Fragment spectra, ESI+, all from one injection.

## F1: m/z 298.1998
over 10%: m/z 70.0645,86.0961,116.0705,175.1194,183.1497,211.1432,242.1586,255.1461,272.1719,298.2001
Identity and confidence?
Small ions: 116.0705 C5H10NO2+, 86.0961 C5H12N+, 70.0645 C4H8N+. RT = 3.0 min

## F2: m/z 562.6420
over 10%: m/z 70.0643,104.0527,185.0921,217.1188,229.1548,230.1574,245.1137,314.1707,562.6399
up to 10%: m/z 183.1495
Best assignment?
Small ions: 70.0643 C4H8N+. RT = 3.5 min

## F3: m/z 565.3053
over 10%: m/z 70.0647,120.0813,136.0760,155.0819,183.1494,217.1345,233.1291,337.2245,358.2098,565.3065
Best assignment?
Small ions: 136.0760 C8H10NO+, 120.0813 C8H10N+, 70.0647 C4H8N+. RT = 4.3 min

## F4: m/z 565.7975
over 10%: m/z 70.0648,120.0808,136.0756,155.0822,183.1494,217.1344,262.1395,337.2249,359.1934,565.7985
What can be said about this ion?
Small ions: 120.0808 C8H10N+, 70.0648 C4H8N+. RT = 4.4 min

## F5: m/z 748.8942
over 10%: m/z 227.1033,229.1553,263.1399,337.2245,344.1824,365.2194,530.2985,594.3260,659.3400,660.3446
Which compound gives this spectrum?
Not annotated. RT = 4.5 min

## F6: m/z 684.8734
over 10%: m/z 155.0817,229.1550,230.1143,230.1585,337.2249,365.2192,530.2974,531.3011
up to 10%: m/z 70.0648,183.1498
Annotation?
Small ions: 70.0648 C4H8N+. RT = 4.8 min

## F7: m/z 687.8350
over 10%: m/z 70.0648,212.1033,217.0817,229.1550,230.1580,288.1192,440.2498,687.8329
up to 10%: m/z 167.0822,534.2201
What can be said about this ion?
Small ions: 70.0648 C4H8N+. RT = 5.7 min

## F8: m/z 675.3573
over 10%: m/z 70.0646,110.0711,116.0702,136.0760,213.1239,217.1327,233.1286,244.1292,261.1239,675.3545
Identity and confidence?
Small ions: 136.0760 C8H10NO+, 116.0702 C5H10NO2+, 70.0646 C4H8N+. RT = 5.8 min

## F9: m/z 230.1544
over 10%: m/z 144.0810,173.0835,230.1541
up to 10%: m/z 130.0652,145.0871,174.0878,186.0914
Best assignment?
[M+H]+ of C15H19NO; best candidate, uncertain: 3-Methyl-2-pentyl-1H-quinolin-4-one, CCCCCc1[nH]c2ccccc2c(=O)c1C. Estimated probability 0.62. RT = 7.2 min.
Chance of each structure for C15H19NO [M+H]+: 3-Methyl-2-pentyl-1H-quinolin-4-one, CCCCCc1[nH]c2ccccc2c(=O)c1C: 0.62; 1-Methyl-2-pentyl-4(1H)-quinolinone, CCCCCc1cc(=O)c2ccccc2n1C: 0.04; 2-methyl-3-pentyl-1H-quinolin-4-one, CCCCCc1c(C)[nH]c2ccccc2c1=O: 0.04; something else: 0.30
Assigned peaks: 230.1541: precursor; 186.0914: C12H12NO+; 173.0835: C11H11NO+•; 144.0810: C10H10N+; 130.0652: C9H8N+

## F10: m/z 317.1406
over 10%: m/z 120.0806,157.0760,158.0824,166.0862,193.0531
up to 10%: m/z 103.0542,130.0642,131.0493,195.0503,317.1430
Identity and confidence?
Ion C18H22ClN2O+, likely [M+H]+ of C18H21ClN2O; structure open. Estimated probability 0.89. RT = 11.0 min.
Chance of each structure for C18H21ClN2O [M+H]+: Cc1cc(Cl)c(NC(=O)CC2CCCCC2)c2cccnc12 (in silico): 0.14; something else: 0.86
Assigned peaks: 317.1430: precursor; 193.0531: C10H10ClN2+; 157.0760: C10H9N2+; 131.0493: C9H7O+; 130.0642: C9H8N+; 120.0806: C8H10N+; 103.0542: C8H7+

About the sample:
Sample origin: Burkholderia
MS platform: impact
Preparation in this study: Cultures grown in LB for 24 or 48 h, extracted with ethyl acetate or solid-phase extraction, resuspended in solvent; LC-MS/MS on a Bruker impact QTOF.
Sample metadata: medium: LB; extract: solid-phase extraction; strain: Burkholderia ambifaria H14274; time: 24 h
Title: Burkholderia trimethoprim LB
